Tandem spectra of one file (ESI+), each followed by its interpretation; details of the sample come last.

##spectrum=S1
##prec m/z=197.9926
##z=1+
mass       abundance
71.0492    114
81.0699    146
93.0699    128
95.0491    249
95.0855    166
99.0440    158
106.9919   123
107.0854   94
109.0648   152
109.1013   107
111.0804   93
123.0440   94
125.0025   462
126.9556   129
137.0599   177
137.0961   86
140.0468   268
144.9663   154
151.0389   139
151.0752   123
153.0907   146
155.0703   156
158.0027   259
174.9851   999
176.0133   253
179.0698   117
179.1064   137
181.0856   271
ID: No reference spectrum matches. No confident formula. Retention time: 0.8 min.

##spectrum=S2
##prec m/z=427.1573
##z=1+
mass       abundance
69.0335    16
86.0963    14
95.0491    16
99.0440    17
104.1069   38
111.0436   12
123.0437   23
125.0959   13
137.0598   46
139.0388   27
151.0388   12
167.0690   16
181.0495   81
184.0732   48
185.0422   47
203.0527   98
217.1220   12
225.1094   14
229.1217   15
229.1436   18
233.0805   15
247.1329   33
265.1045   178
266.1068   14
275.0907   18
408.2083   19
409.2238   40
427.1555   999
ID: Ion formula probably C18H28NaO10+. Retention time: 3.2 min.
Peak formulas, by exact mass: 69.0335 = C4H5O+; 95.0491 = C6H7O+; 99.0440 = C5H7O2+; 111.0436 = C6H7O2+; 123.0437 = C7H7O2+; 125.0959 = C8H13O+; 137.0598 = C8H9O2+; 139.0388 = C7H7O3+; 151.0388 = C8H7O3+; 181.0495 = C9H9O4+; 184.0732 = C9H12O4+•; 185.0422 = C6H10NaO5+; 203.0527 = C6H12NaO6+; 217.1220 = C14H17O2+; 225.1094 = C10H18NaO4+; 229.1217 = C15H17O2+; 229.1436 = C12H21O4+; 233.0805 = C13H13O4+; 247.1329 = C15H19O3+; 265.1045 = C12H18NaO5+; 275.0907 = C15H15O5+; 427.1555 = C18H28NaO10+ (precursor)

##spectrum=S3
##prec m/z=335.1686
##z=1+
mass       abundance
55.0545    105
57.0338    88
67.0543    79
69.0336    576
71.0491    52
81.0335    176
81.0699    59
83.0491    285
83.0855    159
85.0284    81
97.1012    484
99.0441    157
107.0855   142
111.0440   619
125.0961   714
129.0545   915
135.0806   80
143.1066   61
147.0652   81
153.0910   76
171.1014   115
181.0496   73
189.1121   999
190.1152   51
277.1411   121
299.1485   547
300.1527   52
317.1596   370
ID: C15H27O8+; most likely C15H26O8 as [M+H]+. No structure assigned. Retention time: 3.2 min.
Peak formulas, by exact mass: 55.0545 = C4H7+; 57.0338 = C3H5O+; 67.0543 = C5H7+; 69.0336 = C4H5O+; 71.0491 = C4H7O+; 81.0335 = C5H5O+; 81.0699 = C6H9+; 83.0491 = C5H7O+; 83.0855 = C6H11+; 85.0284 = C4H5O2+; 97.1012 = C7H13+; 99.0441 = C5H7O2+; 107.0855 = C8H11+; 111.0440 = C6H7O2+; 125.0961 = C8H13O+; 129.0545 = C6H9O3+; 135.0806 = C9H11O+; 143.1066 = C8H15O2+; 147.0652 = C6H11O4+; 153.0910 = C9H13O2+; 171.1014 = C9H15O3+; 181.0496 = C9H9O4+; 189.1121 = C9H17O4+; 299.1485 = C15H23O6+ loss of 2 H2O; 317.1596 = C15H25O7+ loss of H2O

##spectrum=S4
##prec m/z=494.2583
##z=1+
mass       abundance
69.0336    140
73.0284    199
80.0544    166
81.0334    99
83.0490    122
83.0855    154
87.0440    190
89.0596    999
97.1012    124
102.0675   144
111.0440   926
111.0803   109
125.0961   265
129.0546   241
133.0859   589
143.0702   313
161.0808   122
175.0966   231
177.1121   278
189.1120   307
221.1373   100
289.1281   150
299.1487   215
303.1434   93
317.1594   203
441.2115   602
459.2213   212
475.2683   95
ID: Ion formula probably C22H40NO11+. Retention time: 4.2 min.
Peak formulas, by exact mass: 69.0336 = C4H5O+; 73.0284 = C3H5O2+; 81.0334 = C5H5O+; 83.0490 = C5H7O+; 83.0855 = C6H11+; 87.0440 = C4H7O2+; 89.0596 = C4H9O2+; 97.1012 = C7H13+; 111.0440 = C6H7O2+; 111.0803 = C7H11O+; 125.0961 = C8H13O+; 129.0546 = C6H9O3+; 133.0859 = C6H13O3+; 143.0702 = C7H11O3+; 161.0808 = C7H13O4+; 175.0966 = C8H15O4+; 177.1121 = C8H17O4+; 189.1120 = C9H17O4+; 221.1373 = C10H21O5+; 289.1281 = C13H21O7+; 299.1487 = C15H23O6+; 303.1434 = C14H23O7+; 317.1594 = C15H25O7+; 441.2115 = C22H33O9+ loss of 2 H2O + NH3; 459.2213 = C22H35O10+ loss of H2O + NH3

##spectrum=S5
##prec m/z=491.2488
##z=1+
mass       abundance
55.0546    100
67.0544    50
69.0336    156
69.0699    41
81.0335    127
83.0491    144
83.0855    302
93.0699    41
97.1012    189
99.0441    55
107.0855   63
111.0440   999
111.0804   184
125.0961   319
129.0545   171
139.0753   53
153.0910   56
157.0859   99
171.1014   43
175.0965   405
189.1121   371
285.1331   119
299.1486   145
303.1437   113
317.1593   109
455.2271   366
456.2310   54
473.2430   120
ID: C23H39O11+; most likely C23H38O11 as [M+H]+. No structure assigned. Retention time: 4.3 min.
Peak formulas, by exact mass: 55.0546 = C4H7+; 67.0544 = C5H7+; 69.0336 = C4H5O+; 69.0699 = C5H9+; 81.0335 = C5H5O+; 83.0491 = C5H7O+; 83.0855 = C6H11+; 93.0699 = C7H9+; 97.1012 = C7H13+; 99.0441 = C5H7O2+; 107.0855 = C8H11+; 111.0440 = C6H7O2+; 111.0804 = C7H11O+; 125.0961 = C8H13O+; 129.0545 = C6H9O3+; 139.0753 = C8H11O2+; 153.0910 = C9H13O2+; 157.0859 = C8H13O3+; 171.1014 = C9H15O3+; 175.0965 = C8H15O4+; 189.1121 = C9H17O4+; 285.1331 = C14H21O6+; 299.1486 = C15H23O6+; 303.1437 = C14H23O7+; 317.1593 = C15H25O7+; 455.2271 = C23H35O9+ loss of 2 H2O

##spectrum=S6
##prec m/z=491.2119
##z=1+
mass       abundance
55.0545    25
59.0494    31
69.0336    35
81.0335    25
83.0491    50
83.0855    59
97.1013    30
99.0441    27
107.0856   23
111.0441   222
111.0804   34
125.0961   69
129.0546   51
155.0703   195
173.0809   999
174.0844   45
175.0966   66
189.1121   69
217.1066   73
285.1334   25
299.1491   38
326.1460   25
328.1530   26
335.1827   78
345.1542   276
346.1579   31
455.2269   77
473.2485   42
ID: Ion formula probably C22H35O12+. Retention time: 4.5 min.
Chance of each structure for C22H34O12 [M+H]+: O=C(O)CCCCC(=O)OCCOC(=O)CCCCC(=O)OCCOC(=O)CCCCC(=O)O (in silico), p=0.19; other, p=0.81
Peak formulas, by exact mass: 83.0491 = C5H7O+; 83.0855 = C6H11+; 111.0441 = C6H7O2+; 125.0961 = C8H13O+; 129.0546 = C6H9O3+; 155.0703 = C8H11O3+; 173.0809 = C8H13O4+; 175.0966 = C8H15O4+; 189.1121 = C9H17O4+; 217.1066 = C10H17O5+; 345.1542 = C16H25O8+

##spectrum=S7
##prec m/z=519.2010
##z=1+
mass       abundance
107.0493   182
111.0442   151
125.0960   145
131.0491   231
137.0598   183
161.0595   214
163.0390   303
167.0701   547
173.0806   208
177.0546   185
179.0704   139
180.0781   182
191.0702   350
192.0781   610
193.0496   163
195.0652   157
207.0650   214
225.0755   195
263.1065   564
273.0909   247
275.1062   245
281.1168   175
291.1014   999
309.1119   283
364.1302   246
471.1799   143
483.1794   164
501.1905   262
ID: Ion formula probably C30H31O8+. Retention time: 4.6 min.
Peak formulas, by exact mass: 107.0493 = C7H7O+; 111.0442 = C6H7O2+; 125.0960 = C8H13O+; 131.0491 = C9H7O+; 137.0598 = C8H9O2+; 161.0595 = C10H9O2+; 163.0390 = C9H7O3+; 167.0701 = C9H11O3+; 173.0806 = C8H13O4+; 177.0546 = C10H9O3+; 179.0704 = C10H11O3+; 180.0781 = C10H12O3+•; 191.0702 = C11H11O3+; 192.0781 = C11H12O3+•; 193.0496 = C10H9O4+; 195.0652 = C10H11O4+; 207.0650 = C11H11O4+; 225.0755 = C11H13O5+; 263.1065 = C18H15O2+; 273.0909 = C19H13O2+; 275.1062 = C19H15O2+; 281.1168 = C18H17O3+; 291.1014 = C19H15O3+; 309.1119 = C19H17O4+; 364.1302 = C22H20O5+•; 471.1799 = C29H27O6+ loss of CH4O2; 483.1794 = C30H27O6+ loss of 2 H2O; 501.1905 = C30H29O7+ loss of H2O

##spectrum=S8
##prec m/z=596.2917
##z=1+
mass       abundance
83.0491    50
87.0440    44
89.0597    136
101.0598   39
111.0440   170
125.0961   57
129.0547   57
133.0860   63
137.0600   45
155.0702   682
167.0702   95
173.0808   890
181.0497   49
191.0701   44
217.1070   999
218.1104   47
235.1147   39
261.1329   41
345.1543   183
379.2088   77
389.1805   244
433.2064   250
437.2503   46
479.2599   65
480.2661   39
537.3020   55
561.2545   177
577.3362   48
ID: C26H46NO14+; most likely C26H42O14 as [M+NH4]+. No structure assigned. Class: Carboxylic acids and derivatives. Retention time: 4.6 min.
Chance of each structure for C26H42O14 [M+NH4]+: O=C(O)CCCCC(=O)OCCOCCOC(=O)CCCCC(=O)OCCOCCOC(=O)CCCCC(=O)O (in silico), p=0.19; other, p=0.81
Peak formulas, by exact mass: 83.0491 = C5H7O+; 87.0440 = C4H7O2+; 89.0597 = C4H9O2+; 111.0440 = C6H7O2+; 125.0961 = C8H13O+; 129.0547 = C6H9O3+; 133.0860 = C6H13O3+; 137.0600 = C8H9O2+; 155.0702 = C8H11O3+; 167.0702 = C9H11O3+; 173.0808 = C8H13O4+; 181.0497 = C9H9O4+; 191.0701 = C11H11O3+; 217.1070 = C10H17O5+; 261.1329 = C12H21O6+; 345.1543 = C16H25O8+; 389.1805 = C18H29O9+; 433.2064 = C20H33O10+; 561.2545 = C26H41O13+ loss of H2O + NH3

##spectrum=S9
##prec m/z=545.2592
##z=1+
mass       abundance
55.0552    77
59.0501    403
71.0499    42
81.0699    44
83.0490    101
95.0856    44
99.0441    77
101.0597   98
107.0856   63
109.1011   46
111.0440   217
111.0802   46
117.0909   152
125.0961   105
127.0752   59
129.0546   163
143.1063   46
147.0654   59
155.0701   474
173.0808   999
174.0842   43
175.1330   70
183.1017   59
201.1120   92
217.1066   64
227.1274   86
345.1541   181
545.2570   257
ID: Ion formula probably C26H41O12+. Retention time: 4.9 min.
Peak formulas, by exact mass: 59.0501 = C3H7O+; 71.0499 = C4H7O+; 81.0699 = C6H9+; 83.0490 = C5H7O+; 95.0856 = C7H11+; 99.0441 = C5H7O2+; 101.0597 = C5H9O2+; 107.0856 = C8H11+; 109.1011 = C8H13+; 111.0440 = C6H7O2+; 111.0802 = C7H11O+; 117.0909 = C6H13O2+; 125.0961 = C8H13O+; 127.0752 = C7H11O2+; 129.0546 = C6H9O3+; 143.1063 = C8H15O2+; 147.0654 = C6H11O4+; 155.0701 = C8H11O3+; 173.0808 = C8H13O4+; 175.1330 = C9H19O3+; 183.1017 = C10H15O3+; 201.1120 = C10H17O4+; 217.1066 = C10H17O5+; 227.1274 = C12H19O4+; 345.1541 = C16H25O8+; 545.2570 = C26H41O12+ (precursor)

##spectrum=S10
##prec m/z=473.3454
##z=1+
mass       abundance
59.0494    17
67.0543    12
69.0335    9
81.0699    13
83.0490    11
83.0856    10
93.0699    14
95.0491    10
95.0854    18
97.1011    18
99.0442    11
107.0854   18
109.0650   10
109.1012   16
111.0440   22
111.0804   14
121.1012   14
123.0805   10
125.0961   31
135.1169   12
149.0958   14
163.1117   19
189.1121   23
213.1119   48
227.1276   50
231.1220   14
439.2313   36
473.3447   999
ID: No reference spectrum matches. No confident formula. By mass alone: 163.1117 C11H15O+, 149.0958 C10H13O+, 135.1169 C10H15+, 125.0961 C8H13O+, 123.0805 C8H11O+, 121.1012 C9H13+, 111.0804 C7H11O+, 111.0440 C6H7O2+, 109.1012 C8H13+, 109.0650 C7H9O+, 107.0854 C8H11+, 99.0442 C5H7O2+, 97.1011 C7H13+, 95.0854 C7H11+, 95.0491 C6H7O+, 93.0699 C7H9+, 83.0856 C6H11+, 83.0490 C5H7O+, 81.0699 C6H9+, 69.0335 C4H5O+, 67.0543 C5H7+, 59.0494 C3H7O+. Retention time: 5.0 min.

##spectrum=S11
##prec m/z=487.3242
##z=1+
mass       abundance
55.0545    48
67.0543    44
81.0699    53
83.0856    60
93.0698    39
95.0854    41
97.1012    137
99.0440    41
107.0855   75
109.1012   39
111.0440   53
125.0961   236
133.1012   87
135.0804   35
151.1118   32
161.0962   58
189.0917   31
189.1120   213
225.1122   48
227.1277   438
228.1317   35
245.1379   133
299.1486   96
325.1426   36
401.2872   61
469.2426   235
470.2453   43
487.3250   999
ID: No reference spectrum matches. No confident formula. By mass alone: 151.1118 C10H15O+, 135.0804 C9H11O+, 133.1012 C10H13+, 125.0961 C8H13O+, 111.0440 C6H7O2+, 109.1012 C8H13+, 107.0855 C8H11+, 99.0440 C5H7O2+, 97.1012 C7H13+, 95.0854 C7H11+, 93.0698 C7H9+, 83.0856 C6H11+, 81.0699 C6H9+, 67.0543 C5H7+, 55.0545 C4H7+. Retention time: 5.1 min.

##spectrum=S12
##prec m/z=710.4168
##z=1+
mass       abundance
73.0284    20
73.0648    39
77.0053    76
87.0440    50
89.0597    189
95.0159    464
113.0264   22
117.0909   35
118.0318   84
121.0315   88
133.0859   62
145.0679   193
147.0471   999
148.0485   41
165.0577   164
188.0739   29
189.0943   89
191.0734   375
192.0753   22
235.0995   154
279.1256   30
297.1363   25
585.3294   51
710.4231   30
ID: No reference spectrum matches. No confident formula. By mass alone: 133.0859 C6H13O3+, 89.0597 C4H9O2+, 87.0440 C4H7O2+. Possible markers: 89.0597 (polyethylene glycol unit). Retention time: 5.2 min.

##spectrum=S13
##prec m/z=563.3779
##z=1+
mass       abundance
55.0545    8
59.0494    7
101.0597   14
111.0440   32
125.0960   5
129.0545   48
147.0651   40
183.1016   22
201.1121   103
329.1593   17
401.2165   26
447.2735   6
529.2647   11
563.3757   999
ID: [M+Na]+ of C27H56O10, probably PPG (9), CC(O)COC(C)COC(C)COC(C)COC(C)COC(C)COC(C)COC(C)COC(C)CO. Class: Organooxygen compounds. This ion alone may not settle the call. Retention time: 5.2 min.
Peak formulas, by exact mass: 55.0545 = C4H7+; 59.0494 = C3H7O+; 101.0597 = C5H9O2+; 111.0440 = C6H7O2+; 125.0960 = C8H13O+; 129.0545 = C6H9O3+; 147.0651 = C6H11O4+; 183.1016 = C10H15O3+; 201.1121 = C10H17O4+; 563.3757 = C27H56NaO10+ (precursor)

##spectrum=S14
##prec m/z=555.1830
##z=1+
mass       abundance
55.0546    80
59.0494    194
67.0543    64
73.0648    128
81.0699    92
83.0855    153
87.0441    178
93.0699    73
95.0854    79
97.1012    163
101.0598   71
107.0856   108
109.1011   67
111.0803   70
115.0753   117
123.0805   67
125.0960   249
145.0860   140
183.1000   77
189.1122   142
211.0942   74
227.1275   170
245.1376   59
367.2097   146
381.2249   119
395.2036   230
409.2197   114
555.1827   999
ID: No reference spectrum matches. No confident formula. By mass alone: 145.0860 C7H13O3+, 125.0960 C8H13O+, 123.0805 C8H11O+, 115.0753 C6H11O2+, 111.0803 C7H11O+, 109.1011 C8H13+, 107.0856 C8H11+, 101.0598 C5H9O2+, 97.1012 C7H13+, 95.0854 C7H11+, 93.0699 C7H9+, 87.0441 C4H7O2+, 83.0855 C6H11+, 81.0699 C6H9+, 73.0648 C4H9O+, 67.0543 C5H7+, 59.0494 C3H7O+, 55.0546 C4H7+. Retention time: 5.3 min.

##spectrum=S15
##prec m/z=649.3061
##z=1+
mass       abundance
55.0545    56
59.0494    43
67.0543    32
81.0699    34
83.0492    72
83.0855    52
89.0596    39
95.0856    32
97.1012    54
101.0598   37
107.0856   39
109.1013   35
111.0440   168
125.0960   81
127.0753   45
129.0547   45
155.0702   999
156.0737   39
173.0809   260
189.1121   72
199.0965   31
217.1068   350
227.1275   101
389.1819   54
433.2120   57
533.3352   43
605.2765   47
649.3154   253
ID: Ion formula probably C30H49O15+. Retention time: 5.4 min.
Chance of each structure for C30H48O15 [M+H]+: O=C1CCCCC(=O)OCCOCCOC(=O)CCCCC(=O)OCCOCCOC(=O)CCCCC(=O)OCCOCCO1 (in silico), p=0.22; other, p=0.78
Peak formulas, by exact mass: 55.0545 = C4H7+; 59.0494 = C3H7O+; 83.0492 = C5H7O+; 83.0855 = C6H11+; 97.1012 = C7H13+; 111.0440 = C6H7O2+; 125.0960 = C8H13O+; 127.0753 = C7H11O2+; 129.0547 = C6H9O3+; 155.0702 = C8H11O3+; 173.0809 = C8H13O4+; 189.1121 = C9H17O4+; 217.1068 = C10H17O5+; 227.1275 = C12H19O4+

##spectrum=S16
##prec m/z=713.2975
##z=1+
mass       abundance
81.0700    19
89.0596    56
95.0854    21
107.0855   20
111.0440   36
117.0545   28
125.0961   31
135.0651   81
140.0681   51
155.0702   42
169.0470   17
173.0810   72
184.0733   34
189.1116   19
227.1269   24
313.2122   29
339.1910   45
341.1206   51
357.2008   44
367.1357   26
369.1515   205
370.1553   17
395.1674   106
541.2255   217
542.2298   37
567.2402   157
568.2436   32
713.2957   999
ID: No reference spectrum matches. No confident formula. Mass differences fit C6H10O4 to 567.2402. By mass alone: 173.0810 C8H13O4+, 155.0702 C8H11O3+, 135.0651 C5H11O4+, 125.0961 C8H13O+, 117.0545 C5H9O3+, 111.0440 C6H7O2+, 107.0855 C8H11+, 95.0854 C7H11+, 89.0596 C4H9O2+, 81.0700 C6H9+. Possible markers: 89.0596 (polyethylene glycol unit). Retention time: 5.4 min.

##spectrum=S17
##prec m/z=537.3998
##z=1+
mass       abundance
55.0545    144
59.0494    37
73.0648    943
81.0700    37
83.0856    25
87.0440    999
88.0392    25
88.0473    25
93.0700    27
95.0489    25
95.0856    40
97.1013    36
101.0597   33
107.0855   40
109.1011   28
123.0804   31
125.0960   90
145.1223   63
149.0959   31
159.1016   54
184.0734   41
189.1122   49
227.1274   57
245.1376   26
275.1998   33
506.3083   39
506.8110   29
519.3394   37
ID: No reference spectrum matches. Candidate ion formulas, none certain: C28H57O9+ (93% of fragment height). Top candidate: [M+H]+ of C28H56O9. Assuming C28H57O9+: assigned ions: 227.1274 C12H19O4+, 189.1122 C9H17O4+, 159.1016 C8H15O3+, 145.1223 C8H17O2+, 125.0960 C8H13O+, 107.0855 C8H11+, 95.0856 C7H11+, 87.0440 C4H7O2+, 73.0648 C4H9O+, 55.0545 C4H7+. Retention time: 5.5 min.

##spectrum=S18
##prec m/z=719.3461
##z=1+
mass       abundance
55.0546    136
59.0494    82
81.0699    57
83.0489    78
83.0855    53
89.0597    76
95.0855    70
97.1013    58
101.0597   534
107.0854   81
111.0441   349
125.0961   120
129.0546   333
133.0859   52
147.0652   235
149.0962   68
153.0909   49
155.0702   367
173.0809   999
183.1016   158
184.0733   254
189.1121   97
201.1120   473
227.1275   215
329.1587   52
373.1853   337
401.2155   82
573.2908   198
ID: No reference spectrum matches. Candidate ion formulas, none certain: C34H55O16+ (100% of fragment height). By mass alone: 173.0809 C8H13O4+, 155.0702 C8H11O3+, 149.0962 C10H13O+, 147.0652 C6H11O4+, 133.0859 C6H13O3+, 129.0546 C6H9O3+, 125.0961 C8H13O+, 111.0441 C6H7O2+, 107.0854 C8H11+, 101.0597 C5H9O2+, 97.1013 C7H13+, 95.0855 C7H11+, 89.0597 C4H9O2+, 83.0855 C6H11+, 83.0489 C5H7O+, 81.0699 C6H9+, 59.0494 C3H7O+, 55.0546 C4H7+. Retention time: 5.7 min.

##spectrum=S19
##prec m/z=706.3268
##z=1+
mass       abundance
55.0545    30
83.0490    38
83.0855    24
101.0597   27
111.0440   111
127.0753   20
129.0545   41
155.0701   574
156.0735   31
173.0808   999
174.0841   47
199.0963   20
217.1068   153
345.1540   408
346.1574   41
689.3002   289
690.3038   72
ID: C32H52NO16+; most likely C32H48O16 as [M+NH4]+. No structure assigned. This scan alone may not settle the call. Retention time: 5.9 min.
Chance of each structure for C32H48O16 [M+NH4]+: O=C1CCCCC(=O)OCCOC(=O)CCCCC(=O)OCCOC(=O)CCCCC(=O)OCCOC(=O)CCCCC(=O)OCCO1 (in silico), p=0.13; CC1CC(=O)OC(C)CC(=O)OC(C)CC(=O)OC(C)CC(=O)OC(C)CC(=O)OC(C)CC(=O)OC(C)CC(=O)OC(C)CC(=O)O1, p=0.03; other, p=0.84
Peak formulas, by exact mass: 111.0440 = C6H7O2+; 129.0545 = C6H9O3+; 155.0701 = C8H11O3+; 173.0808 = C8H13O4+; 217.1068 = C10H17O5+; 345.1540 = C16H25O8+; 689.3002 = C32H49O16+ loss of NH3

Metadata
Source given for the study: built environment
Mass spectrometer: Q Exactive
Study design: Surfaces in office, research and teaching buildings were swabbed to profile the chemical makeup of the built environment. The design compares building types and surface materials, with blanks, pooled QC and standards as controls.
Run details: material: wood surface swab; setting: office building; surface location: couch_Rarmrest; method: C18 positive ESI Q Exactive Plus; extract: 50% ethanol
Project: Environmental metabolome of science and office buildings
Keywords: built environment
